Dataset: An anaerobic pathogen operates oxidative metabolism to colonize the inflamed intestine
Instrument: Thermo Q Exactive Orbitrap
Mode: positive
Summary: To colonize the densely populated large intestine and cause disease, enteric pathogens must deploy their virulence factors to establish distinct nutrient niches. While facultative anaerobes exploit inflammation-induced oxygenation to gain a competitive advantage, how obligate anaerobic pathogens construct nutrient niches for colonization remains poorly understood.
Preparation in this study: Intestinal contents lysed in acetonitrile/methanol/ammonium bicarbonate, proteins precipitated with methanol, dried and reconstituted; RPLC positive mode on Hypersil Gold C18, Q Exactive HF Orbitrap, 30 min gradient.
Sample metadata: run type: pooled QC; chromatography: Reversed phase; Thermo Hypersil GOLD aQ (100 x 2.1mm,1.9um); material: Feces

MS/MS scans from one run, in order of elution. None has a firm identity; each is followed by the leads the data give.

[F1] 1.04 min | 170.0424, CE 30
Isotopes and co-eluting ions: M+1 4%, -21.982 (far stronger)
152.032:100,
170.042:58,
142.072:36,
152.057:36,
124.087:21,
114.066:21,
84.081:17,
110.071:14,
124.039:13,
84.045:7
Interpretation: [M+Na]+ of C5H9NO4, probably glutamic acid, NC(CCC(=O)O)C(=O)O.

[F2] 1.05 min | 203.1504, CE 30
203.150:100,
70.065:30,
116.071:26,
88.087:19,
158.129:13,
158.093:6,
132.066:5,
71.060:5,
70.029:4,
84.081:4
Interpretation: [M+H]+ of C8H18N4O2; best candidate, uncertain: Symmetric dimethylarginine, CN=C(NC)NCCCC(N)C(=O)O. Likely class: Carboxylic acids and derivatives. The spectrum may be mixed.
Assigned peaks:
70.029: C3H4NO+
70.065: C4H8N+
71.060: C3H7N2+
84.081: C5H10N+
88.087: C3H10N3+
116.071: C5H10NO2+ loss of C3H9N3
158.093: C6H12N3O2+ loss of C2H7N
158.129: C7H16N3O+ loss of CH3NO
203.150: precursor
Structure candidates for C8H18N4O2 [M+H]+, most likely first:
0.52 Symmetric dimethylarginine, CN=C(NC)NCCCC(N)C(=O)O
0.12 N,N-dimethylarginine, [H]N=C(NCCCC(N)C(=O)O)N(C)C
0.36 none of these

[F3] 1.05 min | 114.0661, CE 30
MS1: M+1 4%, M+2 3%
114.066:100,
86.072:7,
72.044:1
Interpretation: The ion is C4H8N3O+. May be an in-source fragment.
Assigned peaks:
72.044: C3H6NO+ loss of CH2N2
86.072: C3H8N3+ loss of CO
114.066: precursor

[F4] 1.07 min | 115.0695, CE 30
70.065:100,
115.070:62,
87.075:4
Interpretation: The ion is C4H8N3O+. What was isolated is the M+1 isotope of that ion.

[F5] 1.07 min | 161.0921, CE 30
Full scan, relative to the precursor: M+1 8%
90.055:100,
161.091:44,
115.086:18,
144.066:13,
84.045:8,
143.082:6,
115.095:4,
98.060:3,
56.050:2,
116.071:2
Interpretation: [M+H]+ of C6H12N2O3; probably alanyl-L-alanine, CC(N)C(=O)NC(C)C(=O)O or a near isomer. Likely class: Carboxylic acids and derivatives.
Assigned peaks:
84.045: C4H6NO+ loss of C2H7NO2
90.055: C3H8NO2+ loss of C3H5NO
115.086: C5H11N2O+ loss of CH2O2
143.082: C6H11N2O2+ loss of H2O
144.066: C6H10NO3+ loss of NH3
161.091: precursor
Structure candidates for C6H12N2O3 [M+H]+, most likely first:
0.73 alanyl-L-alanine, CC(N)C(=O)NC(C)C(=O)O
0.27 none of these

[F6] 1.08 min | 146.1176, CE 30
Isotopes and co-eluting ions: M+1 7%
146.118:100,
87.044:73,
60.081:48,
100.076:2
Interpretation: [M]+ of C7H16NO2; best candidate, uncertain: Deoxycarnitine, C[N+](C)(C)CCCC(=O)O.
Assigned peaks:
60.081: C3H10N+ loss of C4H6O2
87.044: C4H7O2+ loss of C3H9N
146.118: precursor
Structure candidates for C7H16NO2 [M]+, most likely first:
0.62 Deoxycarnitine, C[N+](C)(C)CCCC(=O)O
0.10 Acetylcholine, CC(=O)OCC[N+](C)(C)C
0.28 none of these

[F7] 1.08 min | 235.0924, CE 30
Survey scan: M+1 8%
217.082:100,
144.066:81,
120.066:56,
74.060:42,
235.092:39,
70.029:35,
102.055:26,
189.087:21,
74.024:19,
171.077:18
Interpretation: [M+H]+ of C8H14N2O6; a weak lead is beta-aspartyl-threonine, CC(O)C(NC(=O)CC(N)C(=O)O)C(=O)O or something close to it.
Assigned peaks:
70.029: C3H4NO+
74.024: C2H4NO2+
74.060: C3H8NO+
102.055: C4H8NO2+
120.066: C4H10NO3+
144.066: C6H10NO3+ loss of C2H5NO3
171.077: C7H11N2O3+ loss of CH2O2 + H2O
189.087: C7H13N2O4+ loss of CH2O2
217.082: C8H13N2O5+ loss of H2O
235.092: precursor
Structure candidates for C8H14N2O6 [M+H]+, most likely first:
0.38 beta-aspartyl-threonine, CC(O)C(NC(=O)CC(N)C(=O)O)C(=O)O
0.09 aspartylthreonine, CC(O)C(NC(=O)C(N)CC(=O)O)C(=O)O
0.53 none of these

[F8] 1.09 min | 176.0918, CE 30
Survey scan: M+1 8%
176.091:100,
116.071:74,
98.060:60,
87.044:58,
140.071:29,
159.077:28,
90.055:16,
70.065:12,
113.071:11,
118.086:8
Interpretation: [M+H]+ of C7H13NO4; best candidate, uncertain: Spermidic acid, O=C(O)CCCNCCC(=O)O.
Assigned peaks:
70.065: C4H8N+
87.044: C4H7O2+ loss of C3H7NO2
90.055: C3H8NO2+ loss of C4H6O2
98.060: C5H8NO+ loss of C2H6O3
116.071: C5H10NO2+ loss of C2H4O2
118.086: C5H12NO2+ loss of C2H2O2
140.071: C7H10NO2+ loss of 2 H2O
176.091: precursor
Structure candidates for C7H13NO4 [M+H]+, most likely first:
0.70 Spermidic acid, O=C(O)CCCNCCC(=O)O
0.30 none of these

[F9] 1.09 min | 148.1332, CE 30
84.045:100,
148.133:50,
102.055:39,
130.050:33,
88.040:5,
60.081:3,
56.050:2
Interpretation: Best ion formula, uncertain: C7H18NO2+. The call may need more than this one scan. Much of the strong signal is not assigned to this ion. The spectrum may be mixed.

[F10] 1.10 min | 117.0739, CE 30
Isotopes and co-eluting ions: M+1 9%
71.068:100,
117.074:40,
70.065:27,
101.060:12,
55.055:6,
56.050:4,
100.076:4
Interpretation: Neutral losses: CH2O2 to 71.068. Fragments with one fitting formula: 55.055 C4H7+.

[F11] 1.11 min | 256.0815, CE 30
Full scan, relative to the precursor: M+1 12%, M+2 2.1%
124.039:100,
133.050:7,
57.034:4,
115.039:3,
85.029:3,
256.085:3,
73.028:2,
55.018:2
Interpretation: [M]+ of C11H14NO6, probably ribosylnicotinic acid, O=C([O-])c1ccc[n+](C2OC(CO)C(O)C2O)c1.
Assigned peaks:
57.034: C3H5O+
124.039: C6H6NO2+
133.050: C5H9O4+
Structure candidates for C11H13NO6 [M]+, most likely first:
0.83 ribosylnicotinic acid, O=C([O-])c1ccc[n+](C2OC(CO)C(O)C2O)c1
0.17 none of these

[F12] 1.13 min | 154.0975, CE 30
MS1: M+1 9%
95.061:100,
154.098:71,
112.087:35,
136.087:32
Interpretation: [M+H]+ of C7H11N3O, probably N-Acetylhistamine, CC(=O)NCCc1c[nH]cn1.
Assigned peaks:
95.061: C5H7N2+ loss of C2H5NO
112.087: C5H10N3+ loss of C2H2O
136.087: C7H10N3+ loss of H2O
154.098: precursor
Structure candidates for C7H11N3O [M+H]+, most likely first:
0.88 N-Acetylhistamine, CC(=O)NCCc1c[nH]cn1
0.12 none of these

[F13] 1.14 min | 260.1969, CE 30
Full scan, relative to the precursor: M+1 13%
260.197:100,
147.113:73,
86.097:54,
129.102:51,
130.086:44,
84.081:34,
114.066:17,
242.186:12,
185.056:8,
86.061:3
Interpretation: Ion C12H26N3O3+, likely [M+H]+ of C12H25N3O3; structure open.
Assigned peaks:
84.081: C5H10N+
86.061: C4H8NO+
86.097: C5H12N+
114.066: C4H8N3O+
129.102: C6H13N2O+
130.086: C6H12NO2+
147.113: C6H15N2O2+
242.186: C12H24N3O2+ loss of H2O
260.197: precursor
Structure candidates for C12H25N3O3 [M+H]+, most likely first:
0.20 isoleucyl-lysine, CCC(C)C(N)C(=O)NC(CCCCN)C(=O)O
0.12 leucyllysine, CC(C)CC(N)C(=O)NC(CCCCN)C(=O)O
0.68 none of these

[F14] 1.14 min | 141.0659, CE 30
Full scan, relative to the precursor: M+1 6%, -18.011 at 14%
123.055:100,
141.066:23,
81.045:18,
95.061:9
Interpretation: [M+H]+ of C6H8N2O2; best candidate, uncertain: imidazole propionate, O=C(O)CCc1c[nH]cn1.
Assigned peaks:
81.045: C4H5N2+ loss of C2H4O2
95.061: C5H7N2+ loss of CH2O2
123.055: C6H7N2O+ loss of H2O
141.066: precursor
Structure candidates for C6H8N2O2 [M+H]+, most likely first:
0.53 imidazole propionate, O=C(O)CCc1c[nH]cn1
0.05 2-(1,2-dihydropyrazin-2-yl)acetic acid, O=C(O)CC1C=NC=CN1
0.42 none of these

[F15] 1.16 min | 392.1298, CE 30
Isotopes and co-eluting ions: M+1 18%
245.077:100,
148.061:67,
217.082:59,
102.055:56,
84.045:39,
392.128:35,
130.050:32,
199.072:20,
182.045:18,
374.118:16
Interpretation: [M+H]+ of C14H21N3O10; a weak lead is Asp-Glu-Glu, NC(CC(=O)O)C(=O)NC(CCC(=O)O)C(=O)NC(CCC(=O)O)C(=O)O or something close to it.
Assigned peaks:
84.045: C4H6NO+
102.055: C4H8NO2+
130.050: C5H8NO3+
148.061: C5H10NO4+
182.045: C8H8NO4+
199.072: C8H11N2O4+
217.082: C8H13N2O5+
245.077: C9H13N2O6+
392.128: precursor
Structure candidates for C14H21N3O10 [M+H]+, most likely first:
0.29 Asp-Glu-Glu, NC(CC(=O)O)C(=O)NC(CCC(=O)O)C(=O)NC(CCC(=O)O)C(=O)O
0.71 none of these

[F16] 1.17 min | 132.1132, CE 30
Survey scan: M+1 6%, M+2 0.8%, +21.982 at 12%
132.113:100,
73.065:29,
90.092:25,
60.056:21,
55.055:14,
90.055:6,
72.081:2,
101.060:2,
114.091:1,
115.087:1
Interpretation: [M+H]+ of C5H13N3O; best candidate, uncertain: 4-Guanidino-1-butanol, N=C(N)NCCCCO. Likely class: Organonitrogen compounds.
Assigned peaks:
55.055: C4H7+ loss of CH7N3O
72.081: C4H10N+ loss of CH4N2O
73.065: C4H9O+ loss of CH5N3
90.092: C4H12NO+ loss of CH2N2
115.087: C5H11N2O+ loss of NH3
132.113: precursor
Structure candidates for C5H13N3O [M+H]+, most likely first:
0.66 4-Guanidino-1-butanol, N=C(N)NCCCCO
0.34 none of these

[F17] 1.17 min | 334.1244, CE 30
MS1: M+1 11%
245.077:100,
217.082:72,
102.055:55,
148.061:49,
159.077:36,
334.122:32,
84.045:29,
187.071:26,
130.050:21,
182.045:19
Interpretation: [M+H]+ of C12H19N3O8; a weak lead is Asp-Glu-Ala, CC(NC(=O)C(CCC(=O)O)NC(=O)C(N)CC(=O)O)C(=O)O or something close to it.
Assigned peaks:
84.045: C4H6NO+
102.055: C4H8NO2+
130.050: C5H8NO3+
148.061: C5H10NO4+
159.077: C6H11N2O3+
182.045: C8H8NO4+
187.071: C7H11N2O4+
217.082: C8H13N2O5+
245.077: C9H13N2O6+ loss of C3H7NO2
334.122: precursor

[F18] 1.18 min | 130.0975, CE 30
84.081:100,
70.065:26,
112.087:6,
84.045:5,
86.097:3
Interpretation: The ion is C5H12N3O+. The spectrum may be mixed.

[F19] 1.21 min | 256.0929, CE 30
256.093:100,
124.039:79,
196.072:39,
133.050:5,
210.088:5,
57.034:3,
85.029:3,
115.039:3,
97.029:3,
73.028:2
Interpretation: Best ion formula, uncertain: C10H14N3O5+. The spectrum may be mixed.
Assigned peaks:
124.039: C6H6NO2+
133.050: C5H9O4+
196.072: C8H10N3O3+ loss of C2H4O2
210.088: C9H12N3O3+ loss of CH2O2
256.093: precursor

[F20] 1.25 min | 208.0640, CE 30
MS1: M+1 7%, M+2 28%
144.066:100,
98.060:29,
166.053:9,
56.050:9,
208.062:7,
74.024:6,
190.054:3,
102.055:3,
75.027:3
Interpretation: [M+H]+ of C7H13NO4S; best candidate, uncertain: N-Acetylmethionine sulfoxide, CC(=O)NC(CCS(C)=O)C(=O)O.
Assigned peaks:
56.050: C3H6N+
74.024: C2H4NO2+
98.060: C5H8NO+
144.066: C6H10NO3+ loss of CH4OS
166.053: C5H12NO3S+ loss of C2H2O
208.062: precursor
Structure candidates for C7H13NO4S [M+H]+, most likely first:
0.65 N-Acetylmethionine sulfoxide, CC(=O)NC(CCS(C)=O)C(=O)O
0.35 none of these

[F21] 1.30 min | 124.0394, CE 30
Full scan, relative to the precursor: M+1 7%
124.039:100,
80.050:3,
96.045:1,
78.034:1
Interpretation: [M+H]+ of C6H5NO2, probably nicotinic acid, O=C(O)c1cccnc1. Likely class: Pyridines and derivatives.
Assigned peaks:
78.034: C5H4N+ loss of CH2O2
80.050: C5H6N+ loss of CO2
96.045: C5H6NO+ loss of CO
124.039: precursor
Structure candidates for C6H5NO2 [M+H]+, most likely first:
0.88 nicotinic acid, O=C(O)c1cccnc1
0.12 none of these

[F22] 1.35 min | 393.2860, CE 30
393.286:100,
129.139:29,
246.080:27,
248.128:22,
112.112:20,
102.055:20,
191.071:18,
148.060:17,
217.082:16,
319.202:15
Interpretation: Fragments with one fitting formula: 148.060 C5H10NO4+, 129.139 C7H17N2+, 112.112 C7H14N+, 102.055 C4H8NO2+. The spectrum may be mixed.

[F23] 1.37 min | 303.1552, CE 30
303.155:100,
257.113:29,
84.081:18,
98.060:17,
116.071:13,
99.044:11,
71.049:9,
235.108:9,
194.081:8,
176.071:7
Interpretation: [M+H]+ of C13H22N2O6; a weak lead is Mycosporine glutaminol, COC1=C(NC(CO)CCC(N)=O)CC(O)(CO)CC1=O or something close to it.
Assigned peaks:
71.049: C4H7O+
84.081: C5H10N+
98.060: C5H8NO+
99.044: C5H7O2+
116.071: C5H10NO2+
176.071: C10H10NO2+
194.081: C10H12NO3+
235.108: C12H15N2O3+ loss of CH8O3
257.113: C11H17N2O5+ loss of C2H6O
303.155: precursor

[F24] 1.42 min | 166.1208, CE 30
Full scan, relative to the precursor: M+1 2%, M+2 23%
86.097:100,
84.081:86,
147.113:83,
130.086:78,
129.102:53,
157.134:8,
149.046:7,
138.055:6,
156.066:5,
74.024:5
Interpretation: Reads as multiply charged ion. This ion alone may not settle the call.

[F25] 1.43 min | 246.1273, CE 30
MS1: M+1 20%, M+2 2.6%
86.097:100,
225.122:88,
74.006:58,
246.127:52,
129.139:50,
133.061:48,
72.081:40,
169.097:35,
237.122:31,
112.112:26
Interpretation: Reads as multiply charged ion. This ion alone may not settle the call.

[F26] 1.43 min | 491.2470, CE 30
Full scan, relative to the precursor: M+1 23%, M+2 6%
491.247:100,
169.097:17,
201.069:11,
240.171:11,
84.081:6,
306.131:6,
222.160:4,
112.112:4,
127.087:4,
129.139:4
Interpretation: Fragments with one fitting formula: 169.097 C8H13N2O2+, 129.139 C7H17N2+, 127.087 C6H11N2O+, 112.112 C7H14N+, 84.081 C5H10N+. Tentative formulas, best first: C28H35N4O2S+ (96% of fragment height).

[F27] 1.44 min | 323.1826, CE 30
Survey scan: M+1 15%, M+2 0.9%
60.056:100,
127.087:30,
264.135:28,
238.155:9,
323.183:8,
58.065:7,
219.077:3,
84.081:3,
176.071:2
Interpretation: Best ion formula, uncertain: C14H23N6O3+.
Assigned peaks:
58.065: C3H8N+
127.087: C6H11N2O+
238.155: C12H20N3O2+ loss of C2H3N3O
264.135: C13H18N3O3+ loss of CH5N3
323.183: precursor

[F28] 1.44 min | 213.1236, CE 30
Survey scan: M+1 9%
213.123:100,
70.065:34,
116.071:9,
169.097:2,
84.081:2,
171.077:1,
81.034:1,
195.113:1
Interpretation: [M+H]+ of C10H16N2O3; probably Pro-Pro, O=C(O)C1CCCN1C(=O)C1CCCN1 or a near isomer.
Assigned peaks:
70.065: C4H8N+
84.081: C5H10N+
116.071: C5H10NO2+ loss of C5H7NO
169.097: C8H13N2O2+ loss of C2H4O
171.077: C7H11N2O3+ loss of C3H6
213.123: precursor
Structure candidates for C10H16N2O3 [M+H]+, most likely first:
0.73 Pro-Pro, O=C(O)C1CCCN1C(=O)C1CCCN1
0.27 none of these

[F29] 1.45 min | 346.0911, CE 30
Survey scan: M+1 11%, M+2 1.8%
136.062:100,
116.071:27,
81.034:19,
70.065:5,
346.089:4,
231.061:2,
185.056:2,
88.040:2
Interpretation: [M+H]+ of C11H16N5O6P; a weak lead is COP(=O)(O)OCC1OC(n2cnc3c(N)ncnc32)CC1O or something close to it.
Assigned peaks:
70.065: C4H8N+
81.034: C5H5O+
116.071: C5H10NO2+
136.062: C5H6N5+
346.089: precursor
Structure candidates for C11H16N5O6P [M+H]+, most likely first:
0.13 COP(=O)(O)OCC1OC(n2cnc3c(N)ncnc32)CC1O
0.13 COC1CC(n2cnc3c(N)ncnc32)OC1COP(=O)(O)O
0.74 none of these

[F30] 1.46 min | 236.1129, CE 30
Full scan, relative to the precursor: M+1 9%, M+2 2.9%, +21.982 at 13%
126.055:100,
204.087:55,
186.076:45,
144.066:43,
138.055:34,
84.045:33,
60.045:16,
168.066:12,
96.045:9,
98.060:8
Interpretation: [M+H]+ of C9H17NO6; probably Methyl 2-acetamido-2-deoxy-glucopyranoside, COC1OC(CO)C(O)C(O)C1NC(C)=O or a near isomer.
Assigned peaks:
60.045: C2H6NO+
84.045: C4H6NO+
96.045: C5H6NO+
98.060: C5H8NO+
126.055: C6H8NO2+
138.055: C7H8NO2+ loss of C2H10O4
144.066: C6H10NO3+ loss of C3H8O3
168.066: C8H10NO3+ loss of CH8O3
186.076: C8H12NO4+ loss of CH6O2
204.087: C8H14NO5+ loss of CH4O
Structure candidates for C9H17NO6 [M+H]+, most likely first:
0.30 Methyl 2-acetamido-2-deoxy-glucopyranoside, COC1OC(CO)C(O)C(O)C1NC(C)=O
0.04 COC1OC(CO)C(O)C(NC(C)=O)C1O
0.03 COC1OC(C(O)CO)C(O)C1NC(C)=O
0.63 none of these
